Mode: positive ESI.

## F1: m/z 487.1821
strong (>30%): 247.097 [C14H15O4+]
medium (5-30%): 163.039 [C9H7O3+] 205.050 [C11H9O4+] 219.102 [C13H15O3+] 229.086 [C14H13O3+] 248.100 271.097 289.108 [C16H17O5+]
weak (<5%): 177.055 203.034 206.054 217.087 223.061 261.112 290.112 307.117
ID: C22H31O12+; most likely C22H30O12 as [M+H]+. No structure assigned. (p = 0.82). It comes off at 3.5 min.
Chance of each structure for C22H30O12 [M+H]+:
  CC(C)(O)CC(O)Oc1c(CCC(=O)O)c(OC2OC(CO)C(O)C(O)C2O)cc2occc12, p=12%
  CC(C)(O)C(O)COc1c(OC2OC(CO)C(O)C(O)C2O)c(CCC(=O)O)cc2ccoc12 (in silico), p=6%
  none of these, p=82%

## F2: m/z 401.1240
strong (>30%): 371.078 [C19H15O8+ loss of C2H6]
medium (5-30%): 353.067 [C19H13O7+ loss of C2H8O] 372.082 373.092 [C19H17O8+ loss of C2H4] 386.098 401.122 [C21H21O8+ (precursor)]
weak (<5%): 135.119 325.071 328.054 354.070 356.053 371.019 374.095 387.110 388.113
ID: C21H21O8+; most likely C21H20O8 as [M+H]+. No structure assigned. Likely class: Flavonoids. (p = 0.81). It comes off at 5.9 min.

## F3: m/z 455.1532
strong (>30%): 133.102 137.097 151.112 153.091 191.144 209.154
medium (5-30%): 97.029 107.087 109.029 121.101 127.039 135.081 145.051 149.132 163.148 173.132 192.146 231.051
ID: Small ions: 151.112 C10H15O+, 137.097 C9H13O+, 135.081 C9H11O+, 133.102 C10H13+, 127.039 C6H7O3+, 121.101 C9H13+, 109.029 C6H5O2+, 107.087 C8H11+, 97.029 C5H5O2+. Formula candidates: C19H28NaO11+ (score 0.44, explains 81%). It comes off at 3.9 min.

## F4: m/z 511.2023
strong (>30%): 127.039 [C6H7O3+] 347.113 [C18H19O7+] 509.164
medium (5-30%): 85.030 97.033 99.045 [C5H7O2+] 103.041 109.029 [C6H5O2+] 128.043 145.051 [C6H9O4+] 147.028 169.050 [C8H9O4+] 187.061 [C8H11O5+] 213.040 [C9H9O6+] 231.050 [C9H11O7+] 291.074 348.118 453.213
ID: C21H35O14+; most likely C21H34O14 as [M+H]+. No structure assigned. A better scan would help confirm this. (p = 0.89). It comes off at 3.5 min.

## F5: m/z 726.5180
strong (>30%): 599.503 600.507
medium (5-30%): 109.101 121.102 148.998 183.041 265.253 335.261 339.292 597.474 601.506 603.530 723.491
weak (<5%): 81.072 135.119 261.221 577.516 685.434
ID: Ion formula probably C41H74O8P+. What was isolated is the M+1 isotope of that ion. It comes off at 10.6 min.

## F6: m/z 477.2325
strong (>30%): 103.040 [C4H7O3+] 127.040 [C6H7O3+] 135.116 145.051 [C6H9O4+]
medium (5-30%): 85.030 97.029 [C5H5O2+] 99.045 107.085 [C8H11+] 109.027 128.044 153.126 163.059 177.164 [C13H21+] 243.139 [C16H19O2+] 271.082 [C12H15O7+] 289.091
weak (<5%): 163.108 261.150 [C16H21O3+]
ID: C22H37O11+; most likely C22H36O11 as [M+H]+. No structure assigned. Likely class: Saccharolipids. (p = 0.84). It comes off at 4.4 min.

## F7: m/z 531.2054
strong (>30%): 487.216 [C21H36NaO11+ loss of CO2] 531.207 [C22H36NaO13+ (precursor)]
medium (5-30%): 185.042 [C6H10NaO5+] 325.165 [C17H25O6+] 343.174 [C15H28NaO7+] 387.162 425.217 [C20H34NaO8+] 426.218 427.195 [C19H32NaO9+] 445.203 469.208 488.220
ID: C22H36NaO13+; most likely C22H36O13 as [M+Na]+. No structure assigned. (p = 0.88). It comes off at 4.9 min.

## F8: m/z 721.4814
strong (>30%): 148.999 [C2H7NaO4P+] 595.470 596.473 599.504 [C37H68NaO4+] 721.481 [C39H71NaO8P+ (precursor)]
medium (5-30%): 121.102 [C9H13+] 135.117 [C10H15+] 183.043 261.223 [C18H29O+] 265.252 [C16H34NaO+] 335.259 [C21H35O3+] 339.290 [C21H39O3+] 465.239 [C23H39NaO6P+] 573.488 574.488 577.519 597.488 [C37H66NaO4+] 600.507
ID: C39H71NaO8P+; most likely C39H71O8P as [M+Na]+. No structure assigned. (p = 0.86). It comes off at 9.4 min.
Chance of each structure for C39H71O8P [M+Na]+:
  CCC=CCC=CCC=CCCCCCCCC(=O)OC(COC(=O)CCCCCCCCCCCCCCC)COP(=O)(O)OCC, p=30%
  CCCCCC=CCCCCCCCC(=O)OCC(COP(=O)(O)OCC)OC(=O)CCCCCCCC=CCC=CCCCCCC, p=5%
  CCC=CCC=CCC=CCCCCCCCCCC(=O)OC(COC(=O)CCCCCCCCCCCCC)COP(=O)(O)OCC, p=4%
  none of these, p=61%

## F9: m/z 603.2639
strong (>30%): 127.039 [C6H7O3+]
medium (5-30%): 85.030 103.040 [C4H7O3+] 109.029 [C6H5O2+] 128.043 129.019 [C5H5O4+] 145.050 [C6H9O4+] 147.030 169.049 187.061 [C8H11O5+] 213.040 [C9H9O6+] 231.049 273.061 [C11H13O8+] 291.071 [C11H15O9+] 339.072 [C15H15O9+] 357.082 [C15H17O10+] 375.093 [C15H19O11+] 393.106
ID: C28H43O14+; most likely C28H42O14 as [M+H]+. No structure assigned. (p = 0.87). It comes off at 4.5 min.

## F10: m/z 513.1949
strong (>30%): 469.205 [C21H34NaO10+ loss of CO2] 513.195 [C22H34NaO12+ (precursor)]
medium (5-30%): 127.039 [C6H7O3+] 265.139 427.196 [C19H32NaO9+ loss of C3H2O3] 470.209 511.179
weak (<5%): 145.050 [C6H9O4+] 271.038 451.196 [C21H32NaO9+ loss of CH2O3] 471.224 472.222 497.204
ID: C22H34NaO12+; most likely C22H34O12 as [M+Na]+. No structure assigned. (p = 0.89). It comes off at 3.4 min.

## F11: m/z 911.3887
strong (>30%): 467.189 [C21H32NaO10+]
medium (5-30%): 305.137 [C15H22NaO5+] 468.194 469.194
ID: Ion formula probably C42H64NaO20+. (p = 0.89). It comes off at 1.6 min.

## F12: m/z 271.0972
strong (>30%): 147.045 [C9H7O2+] 203.034 [C11H7O4+ loss of C5H8]
medium (5-30%): 131.049 [C9H7O+] 159.045 [C10H7O2+] 204.039
weak (<5%): 91.056 103.054 119.049 148.048 175.039 [C10H7O3+ loss of C6H8O]
ID: [M+H]+ of C16H14O4; best candidate, uncertain: Imperatorin, CC(C)=CCOc1c2occc2cc2ccc(=O)oc12. Likely class: Coumarins and derivatives. (p = 0.61). It comes off at 6.6 min.
Chance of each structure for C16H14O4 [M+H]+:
  Imperatorin, CC(C)=CCOc1c2occc2cc2ccc(=O)oc12, p=61%
  isoimperatorin, CC(C)=CCOc1c2ccoc2cc2oc(=O)ccc12, p=9%
  9-(2-methylbut-3-en-2-yloxy)furo[3,2-g]chromen-7-one, C=CC(C)(C)Oc1c2occc2cc2ccc(=O)oc12, p=9%
  none of these, p=21%

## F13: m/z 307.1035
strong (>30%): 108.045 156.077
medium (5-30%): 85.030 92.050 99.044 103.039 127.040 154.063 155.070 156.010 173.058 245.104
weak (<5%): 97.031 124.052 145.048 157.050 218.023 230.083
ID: Ion formula probably C12H19O9+. A better scan would help confirm this. It comes off at 4.3 min.

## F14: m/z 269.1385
strong (>30%): 163.076 [C10H11O2+] 178.100 [C11H14O2+•] 181.086 [C10H13O3+ loss of C4H8O2]
medium (5-30%): 107.052 135.082 [C9H11O+] 138.066 147.081 [C10H11O+] 148.052 [C9H8O2+•] 151.073 153.056 [C8H9O3+] 164.084 166.061 177.092 [C11H13O2+ loss of C3H8O3] 179.072 [C10H11O3+ loss of C4H10O2] 179.102 182.087 194.095 [C11H14O3+•] 209.118 [C12H17O3+ loss of C2H4O2]
ID: [M+H]+ of C14H20O5; best candidate, uncertain: 3-(3,4,5-trimethoxyphenyl)propyl acetate, COc1cc(CCCOC(C)=O)cc(OC)c1OC. (p = 0.60). It comes off at 5.4 min.
Chance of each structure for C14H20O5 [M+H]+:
  3-(3,4,5-trimethoxyphenyl)propyl acetate, COc1cc(CCCOC(C)=O)cc(OC)c1OC, p=60%
  CCC(OC(C)=O)c1cc(OC)c(OC)c(OC)c1, p=3%
  none of these, p=37%

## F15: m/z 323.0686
strong (>30%): 203.034 [C11H7O4+]
medium (5-30%): 147.045 [C9H7O2+] 159.044 202.026 204.038 287.090 323.069 [C16H16ClO5+ (precursor)]
weak (<5%): 131.050 175.042
ID: [M+H]+ of C16H15ClO5; best candidate, uncertain: CC(C)(Cl)C(O)COc1c2ccoc2cc2oc(=O)ccc12. (p = 0.56). It comes off at 5.8 min.
Chance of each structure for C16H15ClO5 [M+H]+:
  CC(C)(Cl)C(O)COc1c2ccoc2cc2oc(=O)ccc12, p=56%
  CC(C)(Cl)C(O)COc1coc2cc3oc(=O)ccc3cc12 (in silico), p=3%
  none of these, p=41%

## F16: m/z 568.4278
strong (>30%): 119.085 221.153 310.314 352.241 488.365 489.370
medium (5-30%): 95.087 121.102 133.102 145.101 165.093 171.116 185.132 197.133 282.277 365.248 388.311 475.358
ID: Small ions: 133.102 C10H13+, 121.102 C9H13+, 119.085 C9H11+. It comes off at 10.9 min.

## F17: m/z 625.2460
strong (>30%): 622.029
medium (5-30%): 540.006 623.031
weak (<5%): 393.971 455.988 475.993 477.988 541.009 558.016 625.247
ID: Ion formula C28H42NaO14+; adduct and structure open. Another ion of the same compound would help confirm this. Much of the strong signal is not assigned to this ion. It comes off at 4.6 min.

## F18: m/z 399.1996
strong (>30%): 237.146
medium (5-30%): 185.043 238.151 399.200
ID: C18H32NaO8+; most likely C18H32O8 as [M+Na]+. No structure assigned. It comes off at 4.5 min.

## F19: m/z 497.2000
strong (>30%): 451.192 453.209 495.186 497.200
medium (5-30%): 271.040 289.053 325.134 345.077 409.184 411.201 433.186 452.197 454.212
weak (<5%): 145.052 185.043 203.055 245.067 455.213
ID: C22H34NaO11+; most likely C22H34O11 as [M+Na]+. No structure assigned. It comes off at 4.0 min.

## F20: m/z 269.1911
strong (>30%): 145.065 [C10H9O+]
medium (5-30%): 69.072 81.071 95.088 115.055 [C9H7+] 117.071 [C9H9+] 146.067
weak (<5%): 109.101 [C8H13+] 129.070 [C10H9+] 171.082 [C12H11O+ loss of C7H14] 185.098 187.110 201.127
ID: C19H25O+; most likely C19H24O as [M+H]+. No structure assigned. (p = 0.84). It comes off at 6.8 min.

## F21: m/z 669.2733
strong (>30%): 389.104 433.095 [C15H22NaO13+] 669.272 [C30H46NaO15+ (precursor)]
medium (5-30%): 327.107 [C13H20NaO8+] 371.097 [C14H20NaO10+] 390.108 431.083 [C17H19O13+] 434.097 625.282 626.286
weak (<5%): 149.136 207.066 [C11H11O4+] 245.059 329.085 [C12H18NaO9+] 372.096 435.102 624.270 651.260
ID: Ion formula probably C30H46NaO15+. (p = 0.62). It comes off at 4.7 min.

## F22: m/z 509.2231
strong (>30%): 127.040 [C6H7O3+]
medium (5-30%): 85.031 99.046 103.041 109.029 [C6H5O2+] 128.043 145.051 [C6H9O4+] 147.030 [C5H7O5+] 159.031 169.048 187.061 [C8H11O5+] 213.038 231.050 [C9H11O7+] 253.073 273.059 291.074
weak (<5%): 87.008 [C3H3O3+] 129.017
ID: C22H37O13+; most likely C22H36O13 as [M+H]+. No structure assigned. Another ion of the same compound would help confirm this. (p = 0.82). It comes off at 4.9 min.

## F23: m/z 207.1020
strong (>30%): 133.065 [C9H9O+ loss of C3H6O2] 161.061 [C10H9O2+ loss of C2H6O] 176.083 [C11H12O2+•]
medium (5-30%): 91.056 103.056 105.069 [C8H9+] 115.056 [C9H7+ loss of C3H8O3] 119.049 [C8H7O+ loss of C4H8O2] 129.034 [C9H5O+ loss of C3H10O2] 131.051 145.066 [C10H9O+ loss of C2H6O2] 149.059 [C9H9O2+ loss of C3H6O] 162.061 163.073 175.077 177.057 177.087 191.071 [C11H11O3+ loss of CH4]
ID: Ion formula probably C12H15O3+. Possibly formed in the source. (p = 0.83). It comes off at 4.2 min.

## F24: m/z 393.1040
strong (>30%): 167.071 [C9H11O3+] 168.074
medium (5-30%): 109.028 [C6H5O2+] 169.076 191.069 209.082 [C11H13O4+] 210.086 221.082 [C12H13O4+] 228.094
weak (<5%): 97.029 [C5H5O2+] 192.070
ID: Ion formula C15H21O12+; adduct and structure open. A better scan would help confirm this. (p = 0.91). It comes off at 3.6 min.

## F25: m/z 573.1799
strong (>30%): 411.127 [C17H24NaO10+] 573.180 [C23H34NaO15+ (precursor)]
medium (5-30%): 249.074 [C11H14NaO5+] 412.130
weak (<5%): 185.044 245.081 413.137
ID: C23H34NaO15+; most likely C23H34O15 as [M+Na]+. No structure assigned. (p = 0.80). It comes off at 3.4 min.

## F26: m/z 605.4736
strong (>30%): 605.475 [C35H66NaO6+ (precursor)]
medium (5-30%): 109.102 [C8H13+] 183.178 383.317 [C23H43O4+] 384.322 405.299 [C23H42NaO4+] 439.378 461.365 603.403 603.435
weak (<5%): 195.965 216.001
ID: C35H66NaO6+; most likely C35H66O6 as [M+Na]+. No structure assigned. A better scan would help confirm this. (p = 0.77). It comes off at 12.3 min.

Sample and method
Source given for the study: food metagenome
Acquired on: maXis
Preparation in this study: Ethanol extraction of food and beverage samples; C18 reversed-phase UHPLC; Bruker maXis Impact Q-TOF; positive polarity LC-MS/MS with ramped collision energies.
Run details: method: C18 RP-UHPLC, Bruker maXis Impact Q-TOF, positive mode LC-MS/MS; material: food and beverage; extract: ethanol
Project: Global Foodomics dataset 3500
